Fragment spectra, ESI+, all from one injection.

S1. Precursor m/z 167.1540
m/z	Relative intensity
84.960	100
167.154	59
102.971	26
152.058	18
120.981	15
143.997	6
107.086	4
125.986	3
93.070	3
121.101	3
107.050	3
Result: Best ion formula, uncertain: C10H19N2+. This spectrum alone may not be enough to confirm it. Much of the strong signal is not assigned to this ion. tR 0.5 min.

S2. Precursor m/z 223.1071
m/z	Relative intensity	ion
163.087	100	C9H11N2O+ (C2H4O2 lost)
149.071	79	C8H9N2O+ (C3H6O2 lost)
223.108	48	precursor
208.084	48	C10H12N2O3+•
176.058	12	C9H8N2O2+•
148.063	11	C8H8N2O+•
163.112	7
107.086	7	C8H11+ (C3H4N2O3 lost)
205.122	6
149.096	6	C10H13O+ (CH2N2O2 lost)
121.101	5	C9H13+ (C2H2N2O3 lost)
177.127	5
159.117	5
145.101	4
93.070	4
135.081	4
117.070	4
177.091	4
121.065	3
83.050	3
105.070	3
119.086	3
95.050	3
109.065	3
Result: C11H15N2O3+; most likely C11H14N2O3 as [M+H]+. No structure assigned. tR 0.5 min.

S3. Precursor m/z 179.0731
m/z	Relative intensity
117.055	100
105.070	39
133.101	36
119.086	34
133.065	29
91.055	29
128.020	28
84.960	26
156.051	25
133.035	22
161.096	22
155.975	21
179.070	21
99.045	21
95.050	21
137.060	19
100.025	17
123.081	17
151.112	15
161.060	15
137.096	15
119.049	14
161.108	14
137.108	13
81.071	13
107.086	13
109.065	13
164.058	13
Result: Best ion formula, uncertain: C10H11O3+. tR 0.5 min.

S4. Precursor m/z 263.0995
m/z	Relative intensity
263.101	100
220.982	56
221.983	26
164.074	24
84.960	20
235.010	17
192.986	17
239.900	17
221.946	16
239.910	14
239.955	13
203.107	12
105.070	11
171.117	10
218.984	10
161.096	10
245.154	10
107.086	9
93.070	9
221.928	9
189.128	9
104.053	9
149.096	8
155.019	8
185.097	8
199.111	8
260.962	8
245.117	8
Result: Best ion formula, uncertain: C11H16N2NaO4+. Another ion of the same compound would help confirm this. Much of the strong signal is not assigned to this ion. tR 0.5 min.

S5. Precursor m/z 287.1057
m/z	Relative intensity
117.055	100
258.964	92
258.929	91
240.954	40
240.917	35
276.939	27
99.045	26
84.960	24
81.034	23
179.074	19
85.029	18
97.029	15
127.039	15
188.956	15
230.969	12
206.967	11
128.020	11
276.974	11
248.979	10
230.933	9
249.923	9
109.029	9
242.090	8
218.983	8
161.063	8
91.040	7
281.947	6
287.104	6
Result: Low-mass fragments fit 127.039 C6H7O3+, 117.055 C5H9O3+, 109.029 C6H5O2+, 99.045 C5H7O2+, 97.029 C5H5O2+, 91.040 C3H7O3+, 85.029 C4H5O2+. tR 0.5 min.

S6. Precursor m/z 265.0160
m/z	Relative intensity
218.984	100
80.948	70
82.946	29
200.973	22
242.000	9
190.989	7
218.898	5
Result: Reads as inorganic or metal-containing ion. tR 0.6 min.

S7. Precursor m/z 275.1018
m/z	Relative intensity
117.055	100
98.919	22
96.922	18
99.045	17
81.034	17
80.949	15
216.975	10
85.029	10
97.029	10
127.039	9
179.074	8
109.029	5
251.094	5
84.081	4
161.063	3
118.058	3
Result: Low-mass fragments fit 127.039 C6H7O3+, 117.055 C5H9O3+, 109.029 C6H5O2+, 99.045 C5H7O2+, 97.029 C5H5O2+, 85.029 C4H5O2+. Tentative formulas, best first: C14H15N2O4+, score 0.20. tR 0.6 min.

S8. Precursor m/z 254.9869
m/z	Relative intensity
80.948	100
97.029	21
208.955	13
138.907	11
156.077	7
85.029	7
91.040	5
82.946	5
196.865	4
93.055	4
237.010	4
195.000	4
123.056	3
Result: Reads as inorganic or metal-containing ion. This scan alone may not settle the call. tR 0.6 min.

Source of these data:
Source given for the study: environmental samples
MS platform: Q Exactive
Method: positive mode
Extract: PPL solid-phase extraction
Material: seawater dissolved organic matter
Data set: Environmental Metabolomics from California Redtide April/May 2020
